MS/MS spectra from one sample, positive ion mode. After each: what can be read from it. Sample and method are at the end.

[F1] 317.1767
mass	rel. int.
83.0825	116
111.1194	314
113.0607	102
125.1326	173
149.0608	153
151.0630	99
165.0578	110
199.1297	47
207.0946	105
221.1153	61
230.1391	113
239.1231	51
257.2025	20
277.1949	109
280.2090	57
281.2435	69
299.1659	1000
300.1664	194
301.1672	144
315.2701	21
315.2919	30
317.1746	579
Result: Ion formula probably C19H25O4+. A better scan would help confirm this. It comes off at 283 s.

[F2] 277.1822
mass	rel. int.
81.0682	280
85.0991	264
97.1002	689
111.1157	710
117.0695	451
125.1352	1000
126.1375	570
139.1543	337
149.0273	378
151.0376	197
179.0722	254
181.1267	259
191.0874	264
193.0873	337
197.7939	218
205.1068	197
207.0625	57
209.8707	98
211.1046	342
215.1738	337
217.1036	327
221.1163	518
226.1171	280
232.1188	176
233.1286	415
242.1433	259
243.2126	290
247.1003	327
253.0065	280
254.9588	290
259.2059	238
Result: Ion formula probably C14H29O3S+. A better scan would help confirm this. Some main peaks are unassigned, so the spectrum may be mixed. It comes off at 269 s.

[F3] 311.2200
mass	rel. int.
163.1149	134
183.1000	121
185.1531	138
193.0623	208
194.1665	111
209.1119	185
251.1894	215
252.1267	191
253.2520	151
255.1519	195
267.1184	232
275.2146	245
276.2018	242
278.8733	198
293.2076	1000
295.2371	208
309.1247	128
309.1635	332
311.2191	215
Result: Composition C18H31O4+; not identified further. A better scan would help confirm this. Some main peaks are unassigned, so the spectrum may be mixed. It comes off at 273 s.

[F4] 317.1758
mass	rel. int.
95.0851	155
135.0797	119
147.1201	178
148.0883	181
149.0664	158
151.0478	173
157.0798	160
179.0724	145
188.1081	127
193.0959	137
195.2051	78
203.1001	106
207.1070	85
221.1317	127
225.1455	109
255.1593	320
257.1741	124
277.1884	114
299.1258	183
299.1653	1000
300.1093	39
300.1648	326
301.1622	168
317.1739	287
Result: Composition C19H25O4+; not identified further. A better scan would help confirm this. It comes off at 286 s.

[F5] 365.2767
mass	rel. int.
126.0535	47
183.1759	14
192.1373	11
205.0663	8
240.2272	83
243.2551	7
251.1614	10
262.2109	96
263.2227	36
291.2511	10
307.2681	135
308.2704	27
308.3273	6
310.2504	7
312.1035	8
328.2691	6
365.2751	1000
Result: Ion formula probably C19H38N2NaO3+. A better scan would help confirm this. It comes off at 278 s.

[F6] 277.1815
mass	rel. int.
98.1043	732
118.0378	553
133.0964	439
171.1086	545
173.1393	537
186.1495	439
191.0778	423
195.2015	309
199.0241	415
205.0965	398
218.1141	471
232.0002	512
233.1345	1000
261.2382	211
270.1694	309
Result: Composition C14H29O3S+; not identified further. A better scan would help confirm this. Some main peaks are unassigned, so the spectrum may be mixed. It comes off at 267 s.

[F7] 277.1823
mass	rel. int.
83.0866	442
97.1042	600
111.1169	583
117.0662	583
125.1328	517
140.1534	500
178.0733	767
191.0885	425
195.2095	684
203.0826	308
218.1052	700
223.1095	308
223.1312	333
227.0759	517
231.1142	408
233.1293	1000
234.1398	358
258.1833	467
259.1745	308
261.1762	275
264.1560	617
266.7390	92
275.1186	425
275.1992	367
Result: Ion formula probably C14H29O3S+. A better scan would help confirm this. Some main peaks are unassigned, so the spectrum may be mixed. It comes off at 266 s.

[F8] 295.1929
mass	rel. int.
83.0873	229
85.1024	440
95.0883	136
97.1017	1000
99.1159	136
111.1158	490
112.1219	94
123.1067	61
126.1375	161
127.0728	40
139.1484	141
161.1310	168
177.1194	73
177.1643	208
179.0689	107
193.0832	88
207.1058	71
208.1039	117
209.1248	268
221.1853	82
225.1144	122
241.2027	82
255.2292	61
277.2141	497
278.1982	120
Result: Ion formula probably C14H31O4S+. Estimated probability 0.69. It comes off at 282 s.
Fragment ions: 97.1017: C7H13+; 99.1159: C7H15+; 111.1158: C8H15+; 139.1484: C10H19+; 161.1310: C12H17+; 177.1643: C13H21+; 207.1058: C9H19O3S+; 225.1144: C9H21O4S+
Candidates for C14H30O4S [M+H]+, with the chance of each: sodium-tetradecyl-sulfate, CCCCC(CC)CCC(CC(C)C)OS(=O)(=O)O (24%); Myristyl sulfate, CCCCCCCCCCCCCCOS(=O)(=O)O (5%); 5-hydroxytetradecane-3-sulfonic acid, CCCCCCCCCC(O)CC(CC)S(=O)(=O)O (4%); 6-hydroxytetradecane-4-sulfonic acid, CCCCCCCCC(O)CC(CCC)S(=O)(=O)O (3%); 10-hydroxytetradecane-4-sulfonic acid, CCCCC(O)CCCCCC(CCC)S(=O)(=O)O (3%); not listed (61%)

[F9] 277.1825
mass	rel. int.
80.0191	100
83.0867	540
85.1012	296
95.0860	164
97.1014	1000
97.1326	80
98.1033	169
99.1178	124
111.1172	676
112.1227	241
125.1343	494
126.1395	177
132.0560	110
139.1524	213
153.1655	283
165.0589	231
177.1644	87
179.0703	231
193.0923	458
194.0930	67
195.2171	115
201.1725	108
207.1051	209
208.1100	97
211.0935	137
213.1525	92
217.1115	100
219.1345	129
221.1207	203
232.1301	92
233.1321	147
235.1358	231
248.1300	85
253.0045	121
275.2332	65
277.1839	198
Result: Ion formula probably C14H29O3S+. Estimated probability 0.60. It comes off at 276 s.
Fragment ions: 83.0867: C6H11+; 85.1012: C6H13+; 95.0860: C7H11+; 97.1014: C7H13+; 99.1178: C7H15+; 111.1172: C8H15+; 165.0589: C6H13O3S+; 177.1644: C13H21+; 207.1051: C9H19O3S+; 221.1207: C10H21O3S+; 235.1358: C11H23O3S+; 277.1839: C14H29O3S+ precursor

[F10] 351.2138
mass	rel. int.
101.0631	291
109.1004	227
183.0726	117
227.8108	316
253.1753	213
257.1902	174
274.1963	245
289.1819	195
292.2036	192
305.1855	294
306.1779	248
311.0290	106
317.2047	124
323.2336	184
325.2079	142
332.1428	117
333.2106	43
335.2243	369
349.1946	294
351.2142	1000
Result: Ion formula probably C20H31O5+. A better scan would help confirm this. Some main peaks are unassigned, so the spectrum may be mixed. It comes off at 267 s.

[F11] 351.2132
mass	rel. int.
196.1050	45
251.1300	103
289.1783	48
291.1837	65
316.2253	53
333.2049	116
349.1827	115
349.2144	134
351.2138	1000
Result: Ion formula probably C20H31O5+. A better scan would help confirm this. It comes off at 265 s.

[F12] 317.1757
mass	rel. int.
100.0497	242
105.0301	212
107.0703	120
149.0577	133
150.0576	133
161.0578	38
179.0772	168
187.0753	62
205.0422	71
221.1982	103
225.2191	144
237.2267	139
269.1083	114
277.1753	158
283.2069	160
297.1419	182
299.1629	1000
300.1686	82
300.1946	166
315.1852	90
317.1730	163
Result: Ion formula probably C19H25O4+. A better scan would help confirm this. Some main peaks are unassigned, so the spectrum may be mixed. It comes off at 269 s.

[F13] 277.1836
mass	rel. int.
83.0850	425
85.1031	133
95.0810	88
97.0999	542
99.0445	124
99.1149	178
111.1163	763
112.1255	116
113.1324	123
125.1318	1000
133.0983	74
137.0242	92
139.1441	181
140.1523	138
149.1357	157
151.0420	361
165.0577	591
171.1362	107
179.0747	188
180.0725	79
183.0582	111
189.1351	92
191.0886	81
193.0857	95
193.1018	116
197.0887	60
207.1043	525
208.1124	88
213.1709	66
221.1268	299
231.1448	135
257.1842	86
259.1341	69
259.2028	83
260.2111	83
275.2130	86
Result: Likely formula C14H28O3S ([M+H]+, ion C14H29O3S+). A better scan would help confirm this. Estimated probability 0.71. It comes off at 287 s.
Fragment ions: 83.0850: C6H11+; 97.0999: C7H13+; 99.0445: C5H7O2+; 111.1163: C8H15+; 113.1324: C8H17+; 125.1318: C9H17+; 151.0420: C5H11O3S+; 165.0577: C6H13O3S+; 171.1362: C10H19O2+; 179.0747: C7H15O3S+; 207.1043: C9H19O3S+
Candidates, with the chance of each: sodium-tetradecyl-sulfate, CCCCC(CC)CCC(CC(C)C)OS(=O)(=O)O as [M+H-H2O]+ (15%); 4,4-bis(2-methylpropyl)cyclohexane-1-sulfonic acid, CC(C)CC1(CC(C)C)CCC(S(=O)(=O)O)CC1 as [M+H]+ (5%); not listed (80%)

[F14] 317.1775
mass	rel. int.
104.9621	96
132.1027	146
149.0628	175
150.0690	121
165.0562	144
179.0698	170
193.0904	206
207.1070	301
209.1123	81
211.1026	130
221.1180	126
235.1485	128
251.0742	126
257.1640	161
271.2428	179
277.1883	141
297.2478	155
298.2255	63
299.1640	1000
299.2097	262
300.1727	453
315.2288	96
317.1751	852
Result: Ion formula probably C14H30NaO4S+. Another ion of the same compound would help confirm this. It comes off at 284 s.

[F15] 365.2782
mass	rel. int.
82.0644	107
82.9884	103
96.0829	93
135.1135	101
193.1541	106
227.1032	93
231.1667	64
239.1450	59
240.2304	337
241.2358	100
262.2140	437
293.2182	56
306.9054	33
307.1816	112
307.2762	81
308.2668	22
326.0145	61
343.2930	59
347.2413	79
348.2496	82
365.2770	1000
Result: [M+Na]+ of C19H38N2O3; probably Lauramidopropyl betaine, CCCCCCCCCCCC(=O)NCCC[N+](C)(C)CC(=O)[O-] or a near isomer. Estimated probability 0.87. It comes off at 282 s.
Fragment ions: 82.0644: C5H8N+; 193.1541: C8H21N2O3+; 240.2304: C15H30NO+; 293.2182: C15H30N2NaO2+; 307.2762: C19H35N2O+; 348.2496: C19H35NNaO3+; 365.2770: C19H38N2NaO3+ precursor
Candidates for C19H38N2O3 [M+Na]+, with the chance of each: Lauramidopropyl betaine, CCCCCCCCCCCC(=O)NCCC[N+](C)(C)CC(=O)[O-] (87%); not listed (13%)

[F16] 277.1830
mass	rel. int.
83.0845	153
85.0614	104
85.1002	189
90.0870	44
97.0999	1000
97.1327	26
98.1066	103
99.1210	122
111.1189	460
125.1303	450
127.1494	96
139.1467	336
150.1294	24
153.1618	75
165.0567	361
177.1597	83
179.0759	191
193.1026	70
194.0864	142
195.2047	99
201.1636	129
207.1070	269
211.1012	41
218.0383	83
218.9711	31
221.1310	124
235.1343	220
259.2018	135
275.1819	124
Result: Ion formula probably C14H29O3S+. It comes off at 282 s.

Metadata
Sample origin: Homo sapiens
Acquired on: maXis
Preparation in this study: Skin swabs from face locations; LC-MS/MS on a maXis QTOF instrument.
Time: day 14, 24 hours after use
Material: facial skin swab
Treatment: Colgate facial cleanser
Title: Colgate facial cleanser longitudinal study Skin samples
Keywords: Facial cleanser, skin, temporal
